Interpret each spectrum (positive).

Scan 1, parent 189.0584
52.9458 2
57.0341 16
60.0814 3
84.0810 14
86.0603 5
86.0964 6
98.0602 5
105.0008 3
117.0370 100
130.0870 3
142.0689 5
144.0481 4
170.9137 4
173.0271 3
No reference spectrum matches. Formula: undetermined. Low-mass fragments fit 57.0341 C3H5O+. RT 29 s.

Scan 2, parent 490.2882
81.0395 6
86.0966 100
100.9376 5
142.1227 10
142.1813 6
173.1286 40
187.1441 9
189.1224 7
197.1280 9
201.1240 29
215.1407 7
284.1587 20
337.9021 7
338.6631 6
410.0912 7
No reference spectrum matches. Tentative formulas, best first: C24H41N3NaO6+ (68% of fragment height). Low-mass fragments fit 173.1286 C8H17N2O2+, 142.1227 C8H16NO+, 86.0966 C5H12N+. Often a marker: 86.0966 (leucine or isoleucine immonium); isomers are possible. RT 127 s.

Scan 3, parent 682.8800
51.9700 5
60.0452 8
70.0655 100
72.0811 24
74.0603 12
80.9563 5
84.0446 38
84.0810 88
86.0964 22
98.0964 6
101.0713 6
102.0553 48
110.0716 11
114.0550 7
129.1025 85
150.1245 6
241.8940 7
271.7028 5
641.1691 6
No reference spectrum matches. Formula: undetermined. Low-mass fragments fit 129.1025 C6H13N2O+, 114.0550 C5H8NO2+, 102.0553 C4H8NO2+, 101.0713 C4H9N2O+, 98.0964 C6H12N+, 86.0964 C5H12N+, 84.0810 C5H10N+, 84.0446 C4H6NO+, 74.0603 C3H8NO+, 72.0811 C4H10N+, 70.0655 C4H8N+. Often a marker: 86.0964 (leucine or isoleucine immonium), 84.0810 (lysine or pipecolate immonium), 84.0446 (glutamate or glutamine fragment); isomers are possible. RT 159 s.

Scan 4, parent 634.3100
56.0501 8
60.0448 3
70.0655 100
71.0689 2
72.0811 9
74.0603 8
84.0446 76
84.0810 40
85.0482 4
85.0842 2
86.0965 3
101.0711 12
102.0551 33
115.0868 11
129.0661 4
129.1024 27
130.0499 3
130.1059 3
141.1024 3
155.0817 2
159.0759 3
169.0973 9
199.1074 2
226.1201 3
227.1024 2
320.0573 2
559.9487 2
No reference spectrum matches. Formula: undetermined. Low-mass fragments fit 169.0973 C8H13N2O2+, 129.1024 C6H13N2O+, 115.0868 C5H11N2O+, 102.0551 C4H8NO2+, 101.0711 C4H9N2O+, 84.0810 C5H10N+, 84.0446 C4H6NO+, 74.0603 C3H8NO+, 72.0811 C4H10N+, 70.0655 C4H8N+, 56.0501 C3H6N+. Often a marker: 84.0810 (lysine or pipecolate immonium), 84.0446 (glutamate or glutamine fragment), 70.0655 (proline immonium); isomers are possible. RT 178 s.

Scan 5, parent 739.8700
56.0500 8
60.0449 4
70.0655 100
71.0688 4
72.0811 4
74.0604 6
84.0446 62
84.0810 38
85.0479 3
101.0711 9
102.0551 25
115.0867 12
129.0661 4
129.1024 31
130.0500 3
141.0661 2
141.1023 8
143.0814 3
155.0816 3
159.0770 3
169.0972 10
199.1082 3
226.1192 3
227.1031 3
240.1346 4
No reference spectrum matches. Formula: undetermined. Low-mass fragments fit 169.0972 C8H13N2O2+, 141.1023 C7H13N2O+, 129.1024 C6H13N2O+, 115.0867 C5H11N2O+, 102.0551 C4H8NO2+, 101.0711 C4H9N2O+, 84.0810 C5H10N+, 84.0446 C4H6NO+, 74.0604 C3H8NO+, 70.0655 C4H8N+, 56.0500 C3H6N+. Often a marker: 84.0810 (lysine or pipecolate immonium), 84.0446 (glutamate or glutamine fragment), 70.0655 (proline immonium); isomers are possible. RT 179 s.

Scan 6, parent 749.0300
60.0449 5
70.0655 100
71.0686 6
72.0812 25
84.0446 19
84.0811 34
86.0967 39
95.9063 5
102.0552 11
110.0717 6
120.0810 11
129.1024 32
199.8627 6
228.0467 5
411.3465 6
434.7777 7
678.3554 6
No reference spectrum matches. Formula: undetermined. Low-mass fragments fit 129.1024 C6H13N2O+, 120.0810 C8H10N+, 102.0552 C4H8NO2+, 86.0967 C5H12N+, 84.0811 C5H10N+, 84.0446 C4H6NO+, 72.0812 C4H10N+, 70.0655 C4H8N+. Often a marker: 86.0967 (leucine or isoleucine immonium), 84.0811 (lysine or pipecolate immonium), 84.0446 (glutamate or glutamine fragment); isomers are possible. RT 219 s.

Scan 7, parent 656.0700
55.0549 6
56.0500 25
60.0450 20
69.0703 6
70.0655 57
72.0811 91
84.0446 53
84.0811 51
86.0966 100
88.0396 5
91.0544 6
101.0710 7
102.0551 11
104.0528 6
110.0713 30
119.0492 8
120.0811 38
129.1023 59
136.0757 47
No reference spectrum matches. Formula: undetermined. Low-mass fragments fit 136.0757 C8H10NO+, 129.1023 C6H13N2O+, 120.0811 C8H10N+, 110.0713 C5H8N3+, 102.0551 C4H8NO2+, 101.0710 C4H9N2O+, 91.0544 C7H7+, 86.0966 C5H12N+, 84.0811 C5H10N+, 84.0446 C4H6NO+, 72.0811 C4H10N+, 70.0655 C4H8N+, 69.0703 C5H9+, 60.0450 C2H6NO+, 56.0500 C3H6N+, 55.0549 C4H7+. Often a marker: 136.0757 (tyrosine immonium), 120.0811 (phenylalanine immonium), 110.0713 (histidine immonium); isomers are possible. RT 231 s.

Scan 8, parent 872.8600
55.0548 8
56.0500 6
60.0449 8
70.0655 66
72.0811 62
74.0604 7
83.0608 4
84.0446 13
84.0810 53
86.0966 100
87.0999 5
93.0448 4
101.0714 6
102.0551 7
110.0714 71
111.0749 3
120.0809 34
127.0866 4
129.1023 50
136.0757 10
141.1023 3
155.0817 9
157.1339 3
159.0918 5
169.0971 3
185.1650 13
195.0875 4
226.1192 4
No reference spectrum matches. Formula: undetermined. Low-mass fragments fit 159.0918 C10H11N2+, 155.0817 C7H11N2O2+, 136.0757 C8H10NO+, 129.1023 C6H13N2O+, 120.0809 C8H10N+, 110.0714 C5H8N3+, 102.0551 C4H8NO2+, 101.0714 C4H9N2O+, 86.0966 C5H12N+, 84.0810 C5H10N+, 84.0446 C4H6NO+, 74.0604 C3H8NO+, 72.0811 C4H10N+, 70.0655 C4H8N+, 60.0449 C2H6NO+, 56.0500 C3H6N+, 55.0548 C4H7+. Often a marker: 120.0809 (phenylalanine immonium), 110.0714 (histidine immonium), 86.0966 (leucine or isoleucine immonium); isomers are possible. RT 267 s.

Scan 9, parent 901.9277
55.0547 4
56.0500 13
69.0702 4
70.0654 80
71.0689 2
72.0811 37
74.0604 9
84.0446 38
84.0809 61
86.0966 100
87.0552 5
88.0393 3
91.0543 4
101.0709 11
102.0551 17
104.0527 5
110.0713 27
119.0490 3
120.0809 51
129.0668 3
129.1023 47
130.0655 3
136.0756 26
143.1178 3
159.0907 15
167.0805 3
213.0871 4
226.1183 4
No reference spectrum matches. Formula: undetermined. Low-mass fragments fit 136.0756 C8H10NO+, 129.1023 C6H13N2O+, 120.0809 C8H10N+, 110.0713 C5H8N3+, 102.0551 C4H8NO2+, 101.0709 C4H9N2O+, 86.0966 C5H12N+, 84.0809 C5H10N+, 84.0446 C4H6NO+, 74.0604 C3H8NO+, 72.0811 C4H10N+, 70.0654 C4H8N+, 56.0500 C3H6N+. Often a marker: 136.0756 (tyrosine immonium), 120.0809 (phenylalanine immonium), 110.0713 (histidine immonium); isomers are possible. RT 271 s.

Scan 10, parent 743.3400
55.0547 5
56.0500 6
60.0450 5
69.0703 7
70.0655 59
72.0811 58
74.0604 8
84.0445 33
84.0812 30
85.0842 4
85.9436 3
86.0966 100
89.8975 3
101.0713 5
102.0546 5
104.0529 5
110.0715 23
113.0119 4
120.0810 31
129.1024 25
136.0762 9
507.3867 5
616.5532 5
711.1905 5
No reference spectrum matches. Formula: undetermined. Low-mass fragments fit 136.0762 C8H10NO+, 129.1024 C6H13N2O+, 120.0810 C8H10N+, 110.0715 C5H8N3+, 102.0546 C4H8NO2+, 86.0966 C5H12N+, 84.0812 C5H10N+, 84.0445 C4H6NO+, 74.0604 C3H8NO+, 72.0811 C4H10N+, 70.0655 C4H8N+, 69.0703 C5H9+, 60.0450 C2H6NO+, 56.0500 C3H6N+, 55.0547 C4H7+. Often a marker: 120.0810 (phenylalanine immonium), 110.0715 (histidine immonium), 86.0966 (leucine or isoleucine immonium); isomers are possible. RT 292 s.

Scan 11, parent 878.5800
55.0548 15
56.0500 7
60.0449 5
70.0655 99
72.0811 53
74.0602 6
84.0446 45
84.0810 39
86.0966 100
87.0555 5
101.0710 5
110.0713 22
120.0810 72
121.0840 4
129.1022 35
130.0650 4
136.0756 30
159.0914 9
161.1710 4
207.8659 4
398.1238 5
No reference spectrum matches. Formula: undetermined. Low-mass fragments fit 159.0914 C10H11N2+, 136.0756 C8H10NO+, 129.1022 C6H13N2O+, 120.0810 C8H10N+, 110.0713 C5H8N3+, 101.0710 C4H9N2O+, 87.0555 C3H7N2O+, 86.0966 C5H12N+, 84.0810 C5H10N+, 84.0446 C4H6NO+, 74.0602 C3H8NO+, 72.0811 C4H10N+, 70.0655 C4H8N+, 60.0449 C2H6NO+, 56.0500 C3H6N+, 55.0548 C4H7+. Often a marker: 136.0756 (tyrosine immonium), 120.0810 (phenylalanine immonium), 110.0713 (histidine immonium); isomers are possible. RT 308 s.

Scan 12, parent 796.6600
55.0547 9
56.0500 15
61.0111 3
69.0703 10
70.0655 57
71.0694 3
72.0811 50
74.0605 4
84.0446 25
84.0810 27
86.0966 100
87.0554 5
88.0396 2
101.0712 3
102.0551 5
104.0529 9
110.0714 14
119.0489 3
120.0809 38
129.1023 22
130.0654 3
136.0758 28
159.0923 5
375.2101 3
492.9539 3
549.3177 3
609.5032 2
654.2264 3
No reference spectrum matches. Formula: undetermined. Low-mass fragments fit 136.0758 C8H10NO+, 129.1023 C6H13N2O+, 120.0809 C8H10N+, 110.0714 C5H8N3+, 102.0551 C4H8NO2+, 86.0966 C5H12N+, 84.0810 C5H10N+, 84.0446 C4H6NO+, 72.0811 C4H10N+, 70.0655 C4H8N+, 69.0703 C5H9+, 56.0500 C3H6N+, 55.0547 C4H7+. Often a marker: 136.0758 (tyrosine immonium), 120.0809 (phenylalanine immonium), 86.0966 (leucine or isoleucine immonium); isomers are possible. RT 321 s.

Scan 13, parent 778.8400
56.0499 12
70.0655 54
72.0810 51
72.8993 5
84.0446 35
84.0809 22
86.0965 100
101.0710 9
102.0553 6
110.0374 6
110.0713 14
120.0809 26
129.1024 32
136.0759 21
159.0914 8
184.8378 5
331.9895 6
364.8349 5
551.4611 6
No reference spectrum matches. Formula: undetermined. Low-mass fragments fit 159.0914 C10H11N2+, 136.0759 C8H10NO+, 129.1024 C6H13N2O+, 120.0809 C8H10N+, 110.0713 C5H8N3+, 102.0553 C4H8NO2+, 101.0710 C4H9N2O+, 86.0965 C5H12N+, 84.0809 C5H10N+, 84.0446 C4H6NO+, 72.0810 C4H10N+, 70.0655 C4H8N+, 56.0499 C3H6N+. Often a marker: 136.0759 (tyrosine immonium), 120.0809 (phenylalanine immonium), 86.0965 (leucine or isoleucine immonium); isomers are possible. RT 325 s.

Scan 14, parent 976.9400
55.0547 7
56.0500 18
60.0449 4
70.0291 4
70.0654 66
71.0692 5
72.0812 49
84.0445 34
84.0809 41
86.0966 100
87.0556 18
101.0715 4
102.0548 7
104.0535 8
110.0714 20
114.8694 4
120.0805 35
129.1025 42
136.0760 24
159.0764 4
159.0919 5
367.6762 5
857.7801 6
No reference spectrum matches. Formula: undetermined. Low-mass fragments fit 136.0760 C8H10NO+, 129.1025 C6H13N2O+, 120.0805 C8H10N+, 110.0714 C5H8N3+, 102.0548 C4H8NO2+, 87.0556 C3H7N2O+, 86.0966 C5H12N+, 84.0809 C5H10N+, 84.0445 C4H6NO+, 72.0812 C4H10N+, 70.0654 C4H8N+, 56.0500 C3H6N+, 55.0547 C4H7+. Often a marker: 136.0760 (tyrosine immonium), 120.0805 (phenylalanine immonium), 110.0714 (histidine immonium); isomers are possible. RT 329 s.

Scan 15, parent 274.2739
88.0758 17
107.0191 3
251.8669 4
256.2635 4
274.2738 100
C16H36NO2+; most likely C16H35NO2 as [M+H]+. No structure assigned. RT 496 s.
Structure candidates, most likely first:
- 38% Lauryldiethanolamine, CCCCCCCCCCCCN(CCO)CCO as [M+H]+
- 10% Palmitic acid, CCCCCCCCCCCCCCCC(=O)O as [M+NH4]+
- 52% something else
Peak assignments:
- 88.0758 = C4H10NO+ (loss of C12H26O)
- 256.2635 = C16H34NO+ (loss of H2O)
- 274.2738 = C16H36NO2+ (precursor)

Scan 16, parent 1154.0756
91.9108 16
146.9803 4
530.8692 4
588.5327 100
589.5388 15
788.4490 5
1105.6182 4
Best ion formula, uncertain: C72H142N2NaO6+. This ion alone may not settle the call. Some main peaks are unassigned, so the spectrum may be mixed. RT 656 s.

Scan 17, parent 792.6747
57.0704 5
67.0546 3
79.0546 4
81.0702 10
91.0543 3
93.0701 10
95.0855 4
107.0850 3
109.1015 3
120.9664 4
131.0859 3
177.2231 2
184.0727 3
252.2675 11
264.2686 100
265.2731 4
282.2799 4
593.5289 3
Probably HexCer 42:2;O2, C48H91NO8, as [M+H-H2O]+. RT 704 s.
Peak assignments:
- 57.0704 = C4H9+
- 81.0702 = C6H9+
- 93.0701 = C7H9+
- 95.0855 = C7H11+
- 264.2686 = C18H34N+

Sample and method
Sample origin: Mus musculus
Mass spectrometer: Q Exactive
Preparation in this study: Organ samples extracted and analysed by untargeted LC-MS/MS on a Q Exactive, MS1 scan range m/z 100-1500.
Sex: female
Material: brain
Data set: ABX 3D Mouse Plates 22-28
Tags: 3DMouse
